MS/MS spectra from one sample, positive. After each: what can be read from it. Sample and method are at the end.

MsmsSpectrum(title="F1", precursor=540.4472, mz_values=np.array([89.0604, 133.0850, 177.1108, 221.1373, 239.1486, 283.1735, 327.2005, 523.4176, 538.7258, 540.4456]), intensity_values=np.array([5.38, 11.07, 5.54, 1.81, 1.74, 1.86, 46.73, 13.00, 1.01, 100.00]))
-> Ion C28H62NO8+, likely [M+NH4]+ of C28H58O8; structure open. Retention 2.4 min.
Structure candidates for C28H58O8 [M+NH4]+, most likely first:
  CCCCCCCCCCCCCCOCCOCCOCCOCCOCCOCCOCCO (26%)
  CCCCCCCCCCCCC(C)OCCOCCOCCOCCOCCOCCOCCO (in silico) (6%)
  something else (68%)
Annotated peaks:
  540.4456 C28H62NO8+ precursor
  523.4176 C28H59O8+ (NH3 lost)
  327.2005 C14H31O8+

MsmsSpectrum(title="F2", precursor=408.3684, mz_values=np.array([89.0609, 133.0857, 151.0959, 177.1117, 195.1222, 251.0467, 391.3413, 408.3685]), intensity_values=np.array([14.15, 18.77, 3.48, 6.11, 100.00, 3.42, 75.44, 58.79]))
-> Tentatively 2-[2-[2-(2-tetradecoxyethoxy)ethoxy]ethoxy]ethanol, CCCCCCCCCCCCCCOCCOCCOCCOCCO or a related isomer (C22H46O5, [M+NH4]+). Class: Organooxygen compounds. Retention 2.6 min.
Structure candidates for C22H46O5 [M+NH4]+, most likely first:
  2-[2-[2-(2-tetradecoxyethoxy)ethoxy]ethoxy]ethanol, CCCCCCCCCCCCCCOCCOCCOCCOCCO (51%)
  something else (49%)
Annotated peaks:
  408.3685 C22H50NO5+ precursor
  391.3413 C22H47O5+ (NH3 lost)
  195.1222 C8H19O5+

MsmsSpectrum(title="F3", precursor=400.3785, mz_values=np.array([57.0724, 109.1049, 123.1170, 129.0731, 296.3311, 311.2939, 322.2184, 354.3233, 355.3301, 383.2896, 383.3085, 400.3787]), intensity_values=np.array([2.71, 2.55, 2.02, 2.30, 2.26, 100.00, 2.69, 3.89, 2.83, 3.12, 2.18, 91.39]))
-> Best ion formula, uncertain: C24H50NO3+. A better scan would help confirm this. Retention 2.5 min.
Annotated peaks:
  400.3787 C24H50NO3+ precursor
  311.2939 C20H39O2+ (C4H11NO lost)

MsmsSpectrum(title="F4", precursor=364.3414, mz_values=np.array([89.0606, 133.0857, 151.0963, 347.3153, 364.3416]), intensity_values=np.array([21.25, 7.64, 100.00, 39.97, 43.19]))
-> Tentatively 2-[2-(2-tetradecoxyethoxy)ethoxy]ethanol, CCCCCCCCCCCCCCOCCOCCOCCO or a related isomer (C20H42O4, [M+NH4]+). Retention 2.7 min.
Structure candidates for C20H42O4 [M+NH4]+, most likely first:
  2-[2-(2-tetradecoxyethoxy)ethoxy]ethanol, CCCCCCCCCCCCCCOCCOCCOCCO (59%)
  something else (41%)
Annotated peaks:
  364.3416 C20H46NO4+ precursor
  347.3153 C20H43O4+ (NH3 lost)
  151.0963 C6H15O4+

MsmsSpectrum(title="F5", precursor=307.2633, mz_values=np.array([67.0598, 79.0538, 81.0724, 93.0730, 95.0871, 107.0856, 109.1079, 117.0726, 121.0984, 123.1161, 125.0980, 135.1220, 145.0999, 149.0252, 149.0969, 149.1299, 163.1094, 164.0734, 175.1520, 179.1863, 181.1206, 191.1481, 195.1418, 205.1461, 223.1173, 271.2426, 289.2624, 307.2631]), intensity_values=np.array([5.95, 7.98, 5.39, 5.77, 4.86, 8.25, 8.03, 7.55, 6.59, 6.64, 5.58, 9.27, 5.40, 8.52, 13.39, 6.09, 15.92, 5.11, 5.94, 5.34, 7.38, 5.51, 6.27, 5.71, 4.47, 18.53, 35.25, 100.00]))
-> Ion formula C20H35O2+; adduct and structure open. Retention 2.8 min.

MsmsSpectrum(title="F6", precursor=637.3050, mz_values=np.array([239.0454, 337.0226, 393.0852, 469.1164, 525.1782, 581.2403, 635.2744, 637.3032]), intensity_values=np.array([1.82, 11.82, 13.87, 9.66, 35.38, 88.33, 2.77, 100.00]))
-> Best ion formula, uncertain: C33H51O8P2+. This ion alone may not settle the call. Retention 2.7 min.
Annotated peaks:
  637.3032 C33H51O8P2+ precursor
  581.2403 C29H43O8P2+ (C4H8 lost)
  525.1782 C25H35O8P2+
  469.1164 C21H27O8P2+
  393.0852 C15H23O8P2+
  337.0226 C11H15O8P2+

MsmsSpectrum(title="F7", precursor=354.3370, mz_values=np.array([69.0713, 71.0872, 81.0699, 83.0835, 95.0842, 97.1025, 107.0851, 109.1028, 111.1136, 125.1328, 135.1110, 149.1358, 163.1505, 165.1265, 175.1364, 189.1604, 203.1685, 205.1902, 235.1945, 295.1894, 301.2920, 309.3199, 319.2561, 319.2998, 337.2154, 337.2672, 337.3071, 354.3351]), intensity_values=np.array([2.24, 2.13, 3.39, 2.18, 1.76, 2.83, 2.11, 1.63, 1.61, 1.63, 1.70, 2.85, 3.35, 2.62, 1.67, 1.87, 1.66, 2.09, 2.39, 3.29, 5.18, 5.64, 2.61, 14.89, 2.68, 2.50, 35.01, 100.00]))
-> Best ion formula, uncertain: C22H44NO2+. A better scan would help confirm this. Retention 2.4 min.

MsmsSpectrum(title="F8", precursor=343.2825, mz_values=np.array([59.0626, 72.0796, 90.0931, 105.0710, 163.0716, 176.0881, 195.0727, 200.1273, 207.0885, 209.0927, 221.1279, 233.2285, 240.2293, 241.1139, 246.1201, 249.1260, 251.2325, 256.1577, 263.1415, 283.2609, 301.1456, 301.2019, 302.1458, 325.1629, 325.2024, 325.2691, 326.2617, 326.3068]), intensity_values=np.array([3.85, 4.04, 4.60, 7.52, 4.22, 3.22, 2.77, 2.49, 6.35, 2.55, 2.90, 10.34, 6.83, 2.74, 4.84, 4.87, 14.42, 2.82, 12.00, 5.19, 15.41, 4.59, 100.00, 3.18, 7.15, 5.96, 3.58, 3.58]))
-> Best ion formula, uncertain: C20H39O4+. A better scan would help confirm this. Retention 2.5 min.

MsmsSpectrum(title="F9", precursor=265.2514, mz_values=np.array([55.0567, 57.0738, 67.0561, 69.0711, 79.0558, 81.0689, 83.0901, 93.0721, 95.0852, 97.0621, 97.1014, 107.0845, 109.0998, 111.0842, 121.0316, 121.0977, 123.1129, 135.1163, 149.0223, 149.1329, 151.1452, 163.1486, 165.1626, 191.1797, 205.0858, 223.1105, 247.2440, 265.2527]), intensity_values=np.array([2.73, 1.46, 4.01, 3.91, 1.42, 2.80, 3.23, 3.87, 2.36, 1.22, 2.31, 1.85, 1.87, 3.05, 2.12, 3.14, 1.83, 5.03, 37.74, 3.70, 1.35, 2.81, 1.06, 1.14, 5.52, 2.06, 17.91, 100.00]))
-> Best ion formula, uncertain: C18H33O+. Possibly formed in the source. Retention 2.8 min.

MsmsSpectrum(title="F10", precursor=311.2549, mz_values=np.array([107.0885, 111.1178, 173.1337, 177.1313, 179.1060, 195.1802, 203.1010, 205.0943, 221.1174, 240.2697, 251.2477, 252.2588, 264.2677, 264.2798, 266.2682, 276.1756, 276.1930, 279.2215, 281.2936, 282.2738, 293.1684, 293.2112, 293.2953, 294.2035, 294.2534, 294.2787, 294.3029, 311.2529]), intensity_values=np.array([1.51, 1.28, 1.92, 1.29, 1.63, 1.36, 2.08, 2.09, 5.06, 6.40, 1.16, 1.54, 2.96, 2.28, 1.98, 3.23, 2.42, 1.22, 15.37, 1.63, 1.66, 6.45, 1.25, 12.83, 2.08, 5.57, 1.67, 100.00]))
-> By mass alone: 111.1178 C8H15+. Formula: undetermined. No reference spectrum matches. Retention 2.4 min.

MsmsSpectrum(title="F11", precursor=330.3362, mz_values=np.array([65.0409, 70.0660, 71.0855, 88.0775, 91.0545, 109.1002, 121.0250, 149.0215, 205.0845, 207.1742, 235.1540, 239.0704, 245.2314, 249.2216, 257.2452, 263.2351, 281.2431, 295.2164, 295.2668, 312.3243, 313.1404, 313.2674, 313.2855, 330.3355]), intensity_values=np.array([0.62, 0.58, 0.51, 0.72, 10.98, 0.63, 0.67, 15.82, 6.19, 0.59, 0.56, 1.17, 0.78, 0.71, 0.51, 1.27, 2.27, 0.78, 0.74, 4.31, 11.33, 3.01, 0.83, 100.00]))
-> Best ion formula, uncertain: C20H44NO2+. Retention 2.4 min.

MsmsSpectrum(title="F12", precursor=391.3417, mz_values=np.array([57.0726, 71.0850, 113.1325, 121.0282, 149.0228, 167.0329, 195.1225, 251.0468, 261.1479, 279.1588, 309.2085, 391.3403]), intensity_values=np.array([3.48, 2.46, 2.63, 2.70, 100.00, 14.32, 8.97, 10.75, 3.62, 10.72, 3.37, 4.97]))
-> Ion formula C22H47O5+; adduct and structure open. This ion alone may not settle the call. Retention 2.6 min.

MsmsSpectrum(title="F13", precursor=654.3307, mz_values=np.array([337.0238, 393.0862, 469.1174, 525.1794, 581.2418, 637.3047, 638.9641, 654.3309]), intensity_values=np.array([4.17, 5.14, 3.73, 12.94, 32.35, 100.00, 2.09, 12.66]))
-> [M+NH4]+ of C33H50O8P2; best candidate, uncertain: CC(C)(C)c1ccc(OP2(=O)OCC3(CO2)COP(=O)(Oc2ccc(C(C)(C)C)cc2C(C)(C)C)OC3)c(C(C)(C)C)c1. Retention 2.5 min.
Structure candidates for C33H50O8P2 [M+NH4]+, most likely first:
  CC(C)(C)c1ccc(OP2(=O)OCC3(CO2)COP(=O)(Oc2ccc(C(C)(C)C)cc2C(C)(C)C)OC3)c(C(C)(C)C)c1 (63%)
  something else (37%)
Annotated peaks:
  654.3309 C33H54NO8P2+ precursor
  637.3047 C33H51O8P2+ (NH3 lost)
  581.2418 C29H43O8P2+ (C4H11N lost)
  525.1794 C25H35O8P2+
  393.0862 C15H23O8P2+
  337.0238 C11H15O8P2+

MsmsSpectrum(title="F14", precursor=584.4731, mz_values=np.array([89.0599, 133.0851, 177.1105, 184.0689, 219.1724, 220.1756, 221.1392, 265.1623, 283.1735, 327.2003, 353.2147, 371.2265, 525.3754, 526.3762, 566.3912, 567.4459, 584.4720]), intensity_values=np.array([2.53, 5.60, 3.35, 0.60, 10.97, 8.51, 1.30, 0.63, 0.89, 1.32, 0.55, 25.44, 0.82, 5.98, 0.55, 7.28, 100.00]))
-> Likely CCCCCCCCCCCCCCOCCOCCOCCOCCOCCOCCOCCOCCO or a close isomer (C30H62O9, [M+NH4]+). Retention 2.4 min.
Structure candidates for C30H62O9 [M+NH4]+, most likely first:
  CCCCCCCCCCCCCCOCCOCCOCCOCCOCCOCCOCCOCCO (73%)
  something else (27%)
Annotated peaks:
  584.4720 C30H66NO9+ precursor
  567.4459 C30H63O9+ (NH3 lost)
  371.2265 C16H35O9+
  327.2003 C14H31O8+
  221.1392 C10H21O5+
  133.0851 C6H13O3+
  89.0599 C4H9O2+

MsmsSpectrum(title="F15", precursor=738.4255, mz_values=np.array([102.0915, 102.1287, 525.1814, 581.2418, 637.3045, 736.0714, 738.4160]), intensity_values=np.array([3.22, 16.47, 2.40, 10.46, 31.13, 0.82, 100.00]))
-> By mass alone: 102.1287 C6H16N+. Tentative formulas, best first: C35H64NO15+ (84% of fragment height). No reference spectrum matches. Retention 2.6 min.

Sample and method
Organism or sample type: Homo sapiens
Material: HuH-7_Lok liver cell line cells
Strain: HuH-7_Lok
Medium: delipidated serum DMEM
Treatment: BSA-oleate
Genotype: PNPLA3 knockdown (shRNA)
Dose: 200 µM oleate for 24 h
Title: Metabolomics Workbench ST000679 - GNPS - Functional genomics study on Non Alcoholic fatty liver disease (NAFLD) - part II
Tags: Metabolomics Workbench, ST000679, MS analysis
Accession: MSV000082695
